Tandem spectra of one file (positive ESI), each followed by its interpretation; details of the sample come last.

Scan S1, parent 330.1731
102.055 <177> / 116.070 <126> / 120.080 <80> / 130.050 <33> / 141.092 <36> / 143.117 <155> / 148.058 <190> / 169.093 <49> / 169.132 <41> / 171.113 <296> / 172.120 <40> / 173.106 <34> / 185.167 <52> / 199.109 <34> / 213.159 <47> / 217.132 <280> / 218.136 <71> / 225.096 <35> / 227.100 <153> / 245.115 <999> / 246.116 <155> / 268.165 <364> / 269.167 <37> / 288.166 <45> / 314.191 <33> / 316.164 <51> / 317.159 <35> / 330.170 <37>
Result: Small ions: 116.070 C5H10NO2+, 102.055 C4H8NO2+. Eluted at 2.8 min.

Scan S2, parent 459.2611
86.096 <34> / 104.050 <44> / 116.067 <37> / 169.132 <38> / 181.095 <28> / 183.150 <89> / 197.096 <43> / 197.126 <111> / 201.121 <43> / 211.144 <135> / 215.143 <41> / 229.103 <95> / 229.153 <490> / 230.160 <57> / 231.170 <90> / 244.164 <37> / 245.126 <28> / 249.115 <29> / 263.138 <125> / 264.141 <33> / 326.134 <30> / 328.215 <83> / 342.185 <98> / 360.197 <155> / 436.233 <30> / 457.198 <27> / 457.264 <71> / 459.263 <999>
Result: Ion formula probably C21H39N4O5S+. (p = 0.56). Eluted at 2.8 min.
Peak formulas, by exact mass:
- 86.096: C5H12N+
- 104.050: C7H6N+
- 169.132: C9H17N2O+
- 181.095: C9H13N2O2+
- 183.150: C10H19N2O+
- 211.144: C11H19N2O2+
- 215.143: C15H19O+
- 229.153: C11H21N2O3+
- 231.170: C11H23N2O3+
- 244.164: C11H22N3O3+
- 263.138: C14H19N2O3+
- 342.185: C16H28N3O3S+
- 360.197: C16H30N3O4S+
- 459.263: precursor

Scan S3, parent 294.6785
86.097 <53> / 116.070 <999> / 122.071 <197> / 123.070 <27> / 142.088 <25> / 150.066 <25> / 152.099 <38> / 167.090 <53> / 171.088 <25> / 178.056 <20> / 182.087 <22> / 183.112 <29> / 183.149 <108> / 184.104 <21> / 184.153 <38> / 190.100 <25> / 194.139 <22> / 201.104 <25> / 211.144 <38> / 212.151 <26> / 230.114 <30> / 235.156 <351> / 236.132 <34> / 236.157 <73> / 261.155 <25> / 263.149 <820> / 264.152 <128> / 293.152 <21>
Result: Small ions: 86.097 C5H12N+. Eluted at 2.8 min.

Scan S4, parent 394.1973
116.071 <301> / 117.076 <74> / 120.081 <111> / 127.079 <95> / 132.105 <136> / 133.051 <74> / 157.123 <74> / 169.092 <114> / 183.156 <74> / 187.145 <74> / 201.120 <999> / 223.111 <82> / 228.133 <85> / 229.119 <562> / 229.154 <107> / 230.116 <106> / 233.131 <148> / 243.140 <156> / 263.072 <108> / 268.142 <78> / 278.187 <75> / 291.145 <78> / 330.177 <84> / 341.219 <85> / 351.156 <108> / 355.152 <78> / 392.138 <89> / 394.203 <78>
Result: Ion C19H28N3O6+, likely [M+H]+ of C19H27N3O6; structure open. This scan alone may not settle the call. (p = 0.74). Eluted at 2.8 min.
Peak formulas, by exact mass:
- 116.071: C5H10NO2+
- 120.081: C8H10N+
- 133.051: C5H9O4+
- 157.123: C9H17O2+
- 187.145: C9H19N2O2+
- 223.111: C16H15O+
- 228.133: C10H18N3O3+
- 229.119: C10H17N2O4+
- 229.154: C11H21N2O3+
- 233.131: C18H17+
- 243.140: C16H19O2+
- 278.187: C15H24N3O2+
- 351.156: C17H23N2O6+
Ranked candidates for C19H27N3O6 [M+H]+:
- Asp-Leu-Phe, CC(C)CC(NC(=O)C(N)CC(=O)O)C(=O)NC(Cc1ccccc1)C(=O)O, p=0.07
- Glu-Val-Phe, CC(C)C(NC(=O)C(N)CCC(=O)O)C(=O)NC(Cc1ccccc1)C(=O)O, p=0.07
- Asp-Ile-Phe, CCC(C)C(NC(=O)C(N)CC(=O)O)C(=O)NC(Cc1ccccc1)C(=O)O, p=0.05
- something else, p=0.81

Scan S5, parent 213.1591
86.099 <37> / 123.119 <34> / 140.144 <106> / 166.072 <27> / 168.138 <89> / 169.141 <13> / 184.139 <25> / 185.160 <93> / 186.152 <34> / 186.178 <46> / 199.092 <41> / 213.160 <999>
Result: Ion formula probably C11H21N2O2+. Eluted at 3.0 min.

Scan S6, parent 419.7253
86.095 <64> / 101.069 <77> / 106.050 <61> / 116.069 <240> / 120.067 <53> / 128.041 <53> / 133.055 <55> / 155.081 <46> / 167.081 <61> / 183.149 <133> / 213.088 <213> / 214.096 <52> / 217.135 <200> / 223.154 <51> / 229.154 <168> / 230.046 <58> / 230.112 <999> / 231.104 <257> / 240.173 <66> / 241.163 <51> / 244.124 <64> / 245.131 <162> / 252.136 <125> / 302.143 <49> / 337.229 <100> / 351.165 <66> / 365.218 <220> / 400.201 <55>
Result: Small ions: 116.069 C5H10NO2+, 101.069 C4H9N2O+, 86.095 C5H12N+. Eluted at 3.0 min.

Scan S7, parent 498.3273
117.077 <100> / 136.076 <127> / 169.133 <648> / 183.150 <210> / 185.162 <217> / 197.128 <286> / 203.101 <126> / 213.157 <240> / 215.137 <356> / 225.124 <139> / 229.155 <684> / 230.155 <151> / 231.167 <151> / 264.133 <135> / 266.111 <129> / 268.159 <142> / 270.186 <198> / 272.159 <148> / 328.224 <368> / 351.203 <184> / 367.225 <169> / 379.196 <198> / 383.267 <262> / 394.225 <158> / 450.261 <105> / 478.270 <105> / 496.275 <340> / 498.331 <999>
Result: Ion C24H44N5O6+, likely [M+H]+ of C24H43N5O6; structure open. This scan alone may not settle the call. (p = 0.71). Eluted at 3.0 min.
Peak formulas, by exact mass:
- 136.076: C8H10NO+
- 169.133: C9H17N2O+
- 183.150: C10H19N2O+
- 197.128: C10H17N2O2+
- 225.124: C11H17N2O3+
- 229.155: C11H21N2O3+
- 230.155: C15H20NO+
- 268.159: C8H22N5O5+
- 270.186: C18H24NO+
- 394.225: C21H32NO6+
- 498.331: precursor

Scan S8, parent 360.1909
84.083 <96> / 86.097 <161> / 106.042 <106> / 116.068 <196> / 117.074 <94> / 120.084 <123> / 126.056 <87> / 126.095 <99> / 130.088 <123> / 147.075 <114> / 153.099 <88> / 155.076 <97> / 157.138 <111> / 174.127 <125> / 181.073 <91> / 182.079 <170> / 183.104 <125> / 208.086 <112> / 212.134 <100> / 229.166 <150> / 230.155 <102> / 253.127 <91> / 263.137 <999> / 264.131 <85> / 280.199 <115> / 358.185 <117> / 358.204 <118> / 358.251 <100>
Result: Small ions: 147.075 C5H11N2O3+, 130.088 C6H12NO2+, 86.097 C5H12N+. Often a marker: 86.097 (leucine or isoleucine immonium); isomers are possible. Eluted at 3.0 min.

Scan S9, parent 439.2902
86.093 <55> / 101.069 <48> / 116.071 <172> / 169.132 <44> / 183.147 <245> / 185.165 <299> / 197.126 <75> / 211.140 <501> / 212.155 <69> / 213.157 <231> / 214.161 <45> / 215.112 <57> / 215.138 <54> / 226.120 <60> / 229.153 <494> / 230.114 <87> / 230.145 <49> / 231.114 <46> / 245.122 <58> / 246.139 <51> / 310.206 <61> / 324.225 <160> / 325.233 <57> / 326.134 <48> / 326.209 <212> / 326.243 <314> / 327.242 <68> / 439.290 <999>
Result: Ion C22H39N4O5+, likely [M+H]+ of C22H38N4O5; structure open. Class: Polypeptides. This scan alone may not settle the call. (p = 0.93). Eluted at 3.0 min.
Peak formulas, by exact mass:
- 116.071: C5H10NO2+
- 169.132: C9H17N2O+
- 185.165: C10H21N2O+
- 211.140: C6H19N4O4+
- 213.157: C11H21N2O2+
- 215.112: C8H15N4O3+
- 215.138: C10H19N2O3+
- 229.153: C11H21N2O3+
- 230.114: C9H16N3O4+
- 245.122: C9H17N4O4+
- 324.225: C17H30N3O3+
- 326.243: C17H32N3O3+
- 439.290: precursor
Ranked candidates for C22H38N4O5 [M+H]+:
- CCC(C)C(N)C(=O)N1CCCC1C(=O)NC(CC(C)C)C(=O)N1CCCC1C(=O)O (in silico), p=0.06
- CC(C)CC(N)C(=O)N1CCCC1C(=O)NC(CC(C)C)C(=O)N1CCCC1C(=O)O (in silico), p=0.06
- CCC(C)C(NC(=O)C1CCCN1C(=O)C(N)CC(C)C)C(=O)N1CCCC1C(=O)O (in silico), p=0.04
- something else, p=0.84

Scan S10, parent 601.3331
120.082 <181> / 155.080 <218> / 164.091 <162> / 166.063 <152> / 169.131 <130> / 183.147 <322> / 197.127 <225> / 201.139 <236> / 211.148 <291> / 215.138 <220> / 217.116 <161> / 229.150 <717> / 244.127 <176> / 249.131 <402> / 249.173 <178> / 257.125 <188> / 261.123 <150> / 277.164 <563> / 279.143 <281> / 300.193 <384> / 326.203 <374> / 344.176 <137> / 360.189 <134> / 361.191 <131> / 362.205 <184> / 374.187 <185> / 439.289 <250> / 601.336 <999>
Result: Ion C30H45N6O7+, likely [M+H]+ of C30H44N6O7; structure open. This scan alone may not settle the call. (p = 0.83). Eluted at 3.1 min.
Peak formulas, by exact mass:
- 120.082: C8H10N+
- 164.091: C6H14NO4+
- 197.127: C10H17N2O2+
- 201.139: C13H17N2+
- 211.148: C16H19+
- 215.138: C10H19N2O3+
- 249.173: C13H21N4O+
- 261.123: C14H17N2O3+
- 326.203: C11H28N5O6+
- 601.336: precursor

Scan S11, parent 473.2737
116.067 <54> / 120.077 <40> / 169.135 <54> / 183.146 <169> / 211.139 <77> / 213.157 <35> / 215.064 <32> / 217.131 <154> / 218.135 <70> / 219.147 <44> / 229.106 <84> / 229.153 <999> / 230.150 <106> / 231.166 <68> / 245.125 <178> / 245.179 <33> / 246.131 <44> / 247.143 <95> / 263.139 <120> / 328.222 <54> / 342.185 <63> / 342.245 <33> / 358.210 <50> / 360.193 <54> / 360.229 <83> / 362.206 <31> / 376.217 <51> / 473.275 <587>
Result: Ion C25H37N4O5+, likely [M+H]+ of C25H36N4O5; structure open. Class: Polypeptides. This scan alone may not settle the call. (p = 0.92). Eluted at 3.1 min.
Peak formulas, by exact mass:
- 169.135: C9H17N2O+
- 211.139: C6H19N4O4+
- 217.131: C8H17N4O3+
- 229.153: C11H21N2O3+
- 230.150: C10H20N3O3+
- 245.125: C9H17N4O4+
- 246.131: C11H20NO5+
- 247.143: C14H19N2O2+
- 263.139: C14H19N2O3+
- 328.222: C16H30N3O4+
- 342.185: C24H24NO+
- 358.210: C20H28N3O3+
- 360.229: C20H30N3O3+
- 473.275: precursor
Ranked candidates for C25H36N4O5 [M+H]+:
- CCC(C)C(NC(=O)C1CCCN1C(=O)C(Cc1ccccc1)NC(=O)C1CCCN1)C(=O)O (in silico), p=0.17
- CC(C)CC(NC(=O)C1CCCN1C(=O)C(Cc1ccccc1)NC(=O)C1CCCN1)C(=O)O (in silico), p=0.03
- something else, p=0.80

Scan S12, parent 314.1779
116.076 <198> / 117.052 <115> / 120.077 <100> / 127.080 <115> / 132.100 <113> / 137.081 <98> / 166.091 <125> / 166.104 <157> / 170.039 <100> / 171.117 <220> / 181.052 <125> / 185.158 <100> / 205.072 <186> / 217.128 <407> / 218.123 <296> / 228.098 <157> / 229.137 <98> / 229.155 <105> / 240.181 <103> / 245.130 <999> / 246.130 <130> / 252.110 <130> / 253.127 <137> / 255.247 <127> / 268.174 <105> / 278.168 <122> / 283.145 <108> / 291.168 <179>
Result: Precursor loses CH2O2 to 268.174, C2H2O3 to 240.181. Eluted at 3.1 min.

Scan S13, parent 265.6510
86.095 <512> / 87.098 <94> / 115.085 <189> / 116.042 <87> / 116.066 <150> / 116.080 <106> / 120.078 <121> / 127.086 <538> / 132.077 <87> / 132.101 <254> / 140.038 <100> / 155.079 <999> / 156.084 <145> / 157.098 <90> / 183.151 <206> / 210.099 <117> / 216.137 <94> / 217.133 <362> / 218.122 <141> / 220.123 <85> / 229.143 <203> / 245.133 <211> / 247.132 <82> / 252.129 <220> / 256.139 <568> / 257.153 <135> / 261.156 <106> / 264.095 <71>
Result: Unknown. Eluted at 3.1 min.

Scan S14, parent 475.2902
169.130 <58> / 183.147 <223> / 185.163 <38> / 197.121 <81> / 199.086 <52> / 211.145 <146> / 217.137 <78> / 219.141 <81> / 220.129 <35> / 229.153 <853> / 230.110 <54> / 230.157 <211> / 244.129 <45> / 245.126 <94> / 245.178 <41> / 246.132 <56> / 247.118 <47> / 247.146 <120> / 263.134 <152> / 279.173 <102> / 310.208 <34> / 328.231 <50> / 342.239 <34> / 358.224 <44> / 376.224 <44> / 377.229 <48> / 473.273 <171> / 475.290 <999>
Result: Ion formula probably C23H40N4NaO5+. Another ion of the same compound would help confirm this. (p = 0.61). Eluted at 3.1 min.
Peak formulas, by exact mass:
- 169.130: C7H18N2NaO+
- 185.163: C10H21N2O+
- 230.110: C7H17N3NaO4+
- 245.178: C14H21N4+
- 475.290: precursor

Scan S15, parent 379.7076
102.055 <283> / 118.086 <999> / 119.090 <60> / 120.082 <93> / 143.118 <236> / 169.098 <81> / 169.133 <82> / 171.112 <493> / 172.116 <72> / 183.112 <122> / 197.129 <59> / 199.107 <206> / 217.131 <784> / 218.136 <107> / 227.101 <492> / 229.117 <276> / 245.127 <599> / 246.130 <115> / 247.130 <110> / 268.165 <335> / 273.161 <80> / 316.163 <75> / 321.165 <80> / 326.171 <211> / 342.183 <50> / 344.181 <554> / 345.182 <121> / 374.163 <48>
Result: Small ions: 118.086 C5H12NO2+, 102.055 C4H8NO2+. Eluted at 3.2 min.

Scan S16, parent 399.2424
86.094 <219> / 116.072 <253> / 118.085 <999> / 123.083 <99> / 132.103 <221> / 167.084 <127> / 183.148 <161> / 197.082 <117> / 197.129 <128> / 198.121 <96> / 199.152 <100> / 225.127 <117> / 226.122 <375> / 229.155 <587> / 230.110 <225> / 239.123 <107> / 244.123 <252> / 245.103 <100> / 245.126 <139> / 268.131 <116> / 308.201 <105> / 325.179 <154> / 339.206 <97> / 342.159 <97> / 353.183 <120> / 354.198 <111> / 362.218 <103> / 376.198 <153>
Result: Small ions: 118.085 C5H12NO2+, 116.072 C5H10NO2+. Eluted at 3.2 min.

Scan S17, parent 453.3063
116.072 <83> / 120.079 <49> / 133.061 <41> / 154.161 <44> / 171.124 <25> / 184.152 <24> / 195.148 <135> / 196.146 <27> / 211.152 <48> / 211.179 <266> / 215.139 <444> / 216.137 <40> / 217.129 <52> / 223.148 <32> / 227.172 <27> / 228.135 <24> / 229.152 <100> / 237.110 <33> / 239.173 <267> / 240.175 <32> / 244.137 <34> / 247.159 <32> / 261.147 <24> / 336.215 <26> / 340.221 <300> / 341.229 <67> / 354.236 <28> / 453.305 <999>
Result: Ion formula probably C23H41N4O5+. (p = 0.81). Eluted at 3.3 min.
Peak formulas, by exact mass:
- 116.072: C5H10NO2+
- 120.079: C8H10N+
- 133.061: C4H9N2O3+
- 171.124: C7H15N4O+
- 195.148: C11H19N2O+
- 211.179: C12H23N2O+
- 215.139: C10H19N2O3+
- 216.137: C14H18NO+
- 217.129: C8H17N4O3+
- 223.148: C17H19+
- 229.152: C11H21N2O3+
- 237.110: C13H17O4+
- 261.147: C16H21O3+
- 336.215: C19H30NO4+
- 340.221: C17H30N3O4+
- 354.236: C18H32N3O4+
- 453.305: precursor

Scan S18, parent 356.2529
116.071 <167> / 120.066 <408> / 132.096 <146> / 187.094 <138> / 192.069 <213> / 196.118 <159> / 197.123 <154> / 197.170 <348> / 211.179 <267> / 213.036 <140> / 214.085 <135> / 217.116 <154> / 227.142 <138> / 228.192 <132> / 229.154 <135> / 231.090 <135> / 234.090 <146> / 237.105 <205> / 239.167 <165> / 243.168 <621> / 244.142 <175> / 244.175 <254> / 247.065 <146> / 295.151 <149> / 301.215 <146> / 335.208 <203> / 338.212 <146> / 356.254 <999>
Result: Ion formula C18H34N3O4+; adduct and structure open. This scan alone may not settle the call. Eluted at 3.3 min.

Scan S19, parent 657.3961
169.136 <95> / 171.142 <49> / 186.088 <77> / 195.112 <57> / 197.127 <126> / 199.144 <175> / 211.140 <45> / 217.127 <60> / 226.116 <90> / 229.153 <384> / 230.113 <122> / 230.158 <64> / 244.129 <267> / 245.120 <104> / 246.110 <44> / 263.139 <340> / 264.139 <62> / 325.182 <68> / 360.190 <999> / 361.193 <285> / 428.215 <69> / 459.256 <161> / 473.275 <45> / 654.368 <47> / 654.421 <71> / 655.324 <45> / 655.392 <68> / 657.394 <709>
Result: [M+H]+ of C34H52N6O7; a weak lead is CC(C)C(N)C(=O)NC(C(=O)NC(C(=O)N1CCCC1C(=O)N1CCCC1C(=O)NC(Cc1ccccc1)C(=O)O)C(C)C)C(C)C or something close to it. Class: Polypeptides. This scan alone may not settle the call. (p = 0.66). Eluted at 3.3 min.
Peak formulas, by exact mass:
- 195.112: C10H15N2O2+
- 197.127: C10H17N2O2+
- 199.144: C10H19N2O2+
- 211.140: C6H19N4O4+
- 217.127: C8H17N4O3+
- 229.153: C11H21N2O3+
- 230.113: C9H16N3O4+
- 244.129: C10H18N3O4+
- 263.139: C14H19N2O3+
- 657.394: precursor
Ranked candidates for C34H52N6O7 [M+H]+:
- CC(C)C(N)C(=O)NC(C(=O)NC(C(=O)N1CCCC1C(=O)N1CCCC1C(=O)NC(Cc1ccccc1)C(=O)O)C(C)C)C(C)C, p=0.66
- something else, p=0.34

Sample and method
Organism or sample type: Staphylococcus epidermidis
MS platform: maXis
Medium: Tryptic Soy Broth
Setting: healthy human skin isolate
Material: bacterial culture supernatant extract
Extract: methanol
Dataset: Staphylococcus healthy skin isolates
Repository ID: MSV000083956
